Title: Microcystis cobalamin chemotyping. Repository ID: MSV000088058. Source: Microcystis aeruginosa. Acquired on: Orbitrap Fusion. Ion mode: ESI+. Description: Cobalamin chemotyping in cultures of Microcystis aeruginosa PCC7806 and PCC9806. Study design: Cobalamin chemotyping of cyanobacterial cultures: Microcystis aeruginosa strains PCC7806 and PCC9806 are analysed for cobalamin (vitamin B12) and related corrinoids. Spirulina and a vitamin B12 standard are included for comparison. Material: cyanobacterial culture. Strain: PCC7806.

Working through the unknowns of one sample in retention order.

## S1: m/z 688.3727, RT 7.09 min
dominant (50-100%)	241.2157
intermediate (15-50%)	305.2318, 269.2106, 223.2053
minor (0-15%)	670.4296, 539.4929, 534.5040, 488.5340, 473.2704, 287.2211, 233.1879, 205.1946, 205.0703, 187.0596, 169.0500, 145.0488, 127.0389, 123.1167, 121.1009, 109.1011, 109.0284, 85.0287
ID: [M+NH4]+ of C30H54O16; a weak lead is CC(=O)OCC1OC(OCC(O)CCCCCCCCCCCCC(O)C(=O)O)C(O)C(O)C1OC1OC(CO)C(O)C(O)C1O or something close to it. (p = 0.51).
Structure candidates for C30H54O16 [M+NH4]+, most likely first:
  CC(=O)OCC1OC(OCCC(O)CCCCCCCCCCCC(O)C(=O)O)C(O)C(O)C1OC1OC(CO)C(O)C(O)C1O: 16%
  CC(=O)OCC1OC(OCC(O)CCCCCCCCCCCCC(O)C(=O)O)C(O)C(O)C1OC1OC(CO)C(O)C(O)C1O: 7%
  CC(=O)OCC1OC(OC(CCCCCCCCCCCC(CO)OC2OC(CO)C(O)C(O)C2O)CC(=O)O)C(O)C(O)C1O: 4%
  none of these: 73%
Fragment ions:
  m/z 305.2318 C16H33O5+
  m/z 287.2211 C16H31O4+
  m/z 269.2106 C16H29O3+
  m/z 241.2157 C15H29O2+
  m/z 223.2053 C15H27O+
  m/z 205.1946 C15H25+
  m/z 205.0703 C8H13O6+
  m/z 187.0596 C8H11O5+
  m/z 169.0500 C8H9O4+
  m/z 127.0389 C6H7O3+
  m/z 123.1167 C9H15+
  m/z 109.1011 C8H13+
  m/z 109.0284 C6H5O2+
  m/z 85.0287 C4H5O2+

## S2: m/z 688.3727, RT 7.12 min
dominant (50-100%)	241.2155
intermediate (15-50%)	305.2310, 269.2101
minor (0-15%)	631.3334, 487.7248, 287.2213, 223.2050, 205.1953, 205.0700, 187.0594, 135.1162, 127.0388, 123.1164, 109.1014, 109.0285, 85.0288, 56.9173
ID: [M+NH4]+ of C30H54O16; a weak lead is CC(=O)OCC1OC(OCC(O)CCCCCCCCCCCCC(O)C(=O)O)C(O)C(O)C1OC1OC(CO)C(O)C(O)C1O or something close to it. (p = 0.51).
Structure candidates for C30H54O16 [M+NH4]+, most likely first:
  CC(=O)OCC1OC(OCCC(O)CCCCCCCCCCCC(O)C(=O)O)C(O)C(O)C1OC1OC(CO)C(O)C(O)C1O: 16%
  CC(=O)OCC1OC(OCC(O)CCCCCCCCCCCCC(O)C(=O)O)C(O)C(O)C1OC1OC(CO)C(O)C(O)C1O: 7%
  CC(=O)OCC1OC(OC(CCCCCCCCCCCC(CO)OC2OC(CO)C(O)C(O)C2O)CC(=O)O)C(O)C(O)C1O: 4%
  none of these: 73%
Fragment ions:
  m/z 287.2213 C16H31O4+
  m/z 241.2155 C15H29O2+
  m/z 223.2050 C15H27O+
  m/z 205.1953 C15H25+
  m/z 205.0700 C8H13O6+
  m/z 187.0594 C8H11O5+
  m/z 135.1162 C10H15+
  m/z 127.0388 C6H7O3+
  m/z 123.1164 C9H15+
  m/z 109.1014 C8H13+
  m/z 109.0285 C6H5O2+
  m/z 85.0288 C4H5O2+

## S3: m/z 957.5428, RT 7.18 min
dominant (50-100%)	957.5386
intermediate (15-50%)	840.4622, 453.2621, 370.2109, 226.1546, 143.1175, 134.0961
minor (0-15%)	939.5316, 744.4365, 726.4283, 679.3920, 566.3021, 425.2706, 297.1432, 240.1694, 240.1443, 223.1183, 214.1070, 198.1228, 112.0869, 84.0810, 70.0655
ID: Ion C46H73N10O12+, likely [M+H]+ of C46H72N10O12; structure open. This scan alone may not settle the call. (p = 0.75).
Fragment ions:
  m/z 957.5386 precursor
  m/z 939.5316 C46H71N10O11+ (H2O lost)
  m/z 425.2706 C28H33N4+
  m/z 370.2109 C17H24N9O+
  m/z 297.1432 C12H19N5O4+•
  m/z 240.1694 C10H20N6O+•
  m/z 240.1443 C9H22NO6+
  m/z 226.1546 C11H20N3O2+
  m/z 214.1070 C10H16NO4+
  m/z 143.1175 C7H15N2O+
  m/z 134.0961 C9H12N+
  m/z 112.0869 C5H10N3+
  m/z 84.0810 C5H10N+
  m/z 70.0655 C4H8N+

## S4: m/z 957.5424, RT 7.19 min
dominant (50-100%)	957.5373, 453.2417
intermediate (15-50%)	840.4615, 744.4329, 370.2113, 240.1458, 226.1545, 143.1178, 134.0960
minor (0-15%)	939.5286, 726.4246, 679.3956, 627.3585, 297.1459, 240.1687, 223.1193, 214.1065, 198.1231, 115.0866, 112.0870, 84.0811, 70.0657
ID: Ion C46H73N10O12+, likely [M+H]+ of C46H72N10O12; structure open. (p = 0.79).
Fragment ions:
  m/z 957.5373 precursor
  m/z 939.5286 C46H71N10O11+ (H2O lost)
  m/z 840.4615 C41H62N9O10+
  m/z 679.3956 C39H55N2O8+
  m/z 370.2113 C19H26N6O2+•
  m/z 297.1459 C15H17N6O+
  m/z 240.1458 C10H18N5O2+
  m/z 226.1545 C11H20N3O2+
  m/z 223.1193 C10H15N4O2+
  m/z 198.1231 C9H16N3O2+
  m/z 143.1178 C7H15N2O+
  m/z 134.0960 C9H12N+
  m/z 115.0866 C5H11N2O+
  m/z 112.0870 C5H10N3+
  m/z 84.0811 C5H10N+
  m/z 70.0657 C4H8N+

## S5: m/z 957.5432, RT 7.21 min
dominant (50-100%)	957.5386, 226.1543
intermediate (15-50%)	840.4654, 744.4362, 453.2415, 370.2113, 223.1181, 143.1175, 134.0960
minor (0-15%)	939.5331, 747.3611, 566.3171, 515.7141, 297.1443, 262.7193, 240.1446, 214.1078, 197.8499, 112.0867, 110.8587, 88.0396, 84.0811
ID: Ion C46H73N10O12+, likely [M+H]+ of C46H72N10O12; structure open. Likely class: Peptidomimetics. (p = 0.80).
Fragment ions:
  m/z 957.5386 precursor
  m/z 370.2113 C19H26N6O2+•
  m/z 297.1443 C14H21N2O5+
  m/z 240.1446 C9H22NO6+
  m/z 226.1543 C11H20N3O2+
  m/z 214.1078 C10H16NO4+
  m/z 143.1175 C7H15N2O+
  m/z 134.0960 C9H12N+
  m/z 112.0867 C5H10N3+
  m/z 88.0396 C3H6NO2+
  m/z 84.0811 C5H10N+

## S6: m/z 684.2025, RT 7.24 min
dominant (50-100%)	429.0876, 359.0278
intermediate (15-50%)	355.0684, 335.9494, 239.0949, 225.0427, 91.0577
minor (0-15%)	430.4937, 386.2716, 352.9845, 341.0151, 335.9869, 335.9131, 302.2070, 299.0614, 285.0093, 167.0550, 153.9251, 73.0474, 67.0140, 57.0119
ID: Likely siloxane background ion. (p = 0.95)

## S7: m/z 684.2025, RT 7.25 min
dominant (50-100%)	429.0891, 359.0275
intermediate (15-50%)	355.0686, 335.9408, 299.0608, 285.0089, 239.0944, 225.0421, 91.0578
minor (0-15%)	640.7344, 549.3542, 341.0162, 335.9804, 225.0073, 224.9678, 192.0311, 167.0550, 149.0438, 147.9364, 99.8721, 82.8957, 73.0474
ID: Likely siloxane background ion. (p = 0.95)

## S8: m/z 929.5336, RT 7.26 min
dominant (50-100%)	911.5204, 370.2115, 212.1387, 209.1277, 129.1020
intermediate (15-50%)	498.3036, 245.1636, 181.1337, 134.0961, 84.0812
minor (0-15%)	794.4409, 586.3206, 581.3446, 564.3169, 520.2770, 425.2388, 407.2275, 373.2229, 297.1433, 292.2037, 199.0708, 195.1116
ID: Ion C46H73N8O12+, likely [M+H]+ of C46H72N8O12; structure open. Likely class: Peptidomimetics. (p = 0.79).
Structure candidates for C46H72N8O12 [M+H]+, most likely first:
  CCCCCC(=O)NC(CC(=O)O)C(=O)NC1C(=O)NC(CCCCN)C(=O)NC2CCC(O)N(C2=O)C(C(C)CC)C(=O)N(C)C(Cc2ccccc2)C(=O)NC(C(C)C)C(=O)OC1C (in silico): 14%
  Cyanopeptolin B, CCCCCC(=O)NC(CC(=O)O)C(=O)NC1C(O)=NC(CCCCN)C(O)=NC2CCC(O)N(C2=O)C(CC(C)C)C(=O)N(C)C(Cc2ccccc2)C(O)=NC(C(C)C)C(=O)OC1C: 12%
  none of these: 74%
Fragment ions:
  m/z 794.4409 C38H62N6O12+•
  m/z 586.3206 C25H44N7O9+
  m/z 407.2275 C19H35O9+
  m/z 370.2115 C19H26N6O2+•
  m/z 245.1636 C13H19N5+•
  m/z 212.1387 C10H18N3O2+
  m/z 209.1277 C11H17N2O2+
  m/z 199.0708 C8H11N2O4+
  m/z 181.1337 C10H17N2O+
  m/z 134.0961 C9H12N+
  m/z 129.1020 C6H13N2O+
  m/z 84.0812 C5H10N+
